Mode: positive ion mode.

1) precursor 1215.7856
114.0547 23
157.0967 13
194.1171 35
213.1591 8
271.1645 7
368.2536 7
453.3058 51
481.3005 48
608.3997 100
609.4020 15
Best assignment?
Low-mass fragments fit 157.0967 C7H13N2O2+, 114.0547 C5H8NO2+. It comes off at 348 s.

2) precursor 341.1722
60.0445 16
62.0601 16
81.0697 13 C6H9+
95.0854 13 C7H11+
121.1010 9 C9H13+
278.0494 21
300.2891 17
319.0756 15
322.2730 10
341.1715 100 C19H26NaO4+ precursor
Identity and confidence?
Ion C19H26NaO4+, likely [M+Na]+ of C19H26O4; structure open. It comes off at 359 s.

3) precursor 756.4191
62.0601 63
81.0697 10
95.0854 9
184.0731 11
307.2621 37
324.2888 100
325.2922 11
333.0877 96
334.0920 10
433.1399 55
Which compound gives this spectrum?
Low-mass fragments fit 95.0854 C7H11+, 81.0697 C6H9+, 62.0601 C2H8NO+. It comes off at 399 s.

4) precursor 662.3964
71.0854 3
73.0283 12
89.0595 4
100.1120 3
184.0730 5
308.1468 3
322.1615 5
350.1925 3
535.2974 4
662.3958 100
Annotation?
Low-mass fragments fit 100.1120 C6H14N+, 89.0595 C4H9O2+, 73.0283 C3H5O2+, 71.0854 C5H11+. Commonly read as 89.0595 (polyethylene glycol unit), though other structures fit. Tentative formulas, best first: C33H57N3NaO9+ (score 0.46, explains 100%). It comes off at 453 s.

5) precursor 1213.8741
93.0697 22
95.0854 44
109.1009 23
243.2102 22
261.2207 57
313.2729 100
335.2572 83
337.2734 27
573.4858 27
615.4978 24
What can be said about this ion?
Ion C64H126NO17S+, likely [M+NH4]+ of C64H122O17S; structure open. What was isolated is the M+1 isotope of that ion. It comes off at 675 s.

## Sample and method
Acquired on: Q Exactive
This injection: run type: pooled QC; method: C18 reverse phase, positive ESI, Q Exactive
Project: Chemical and Genetic Fungal Diversity
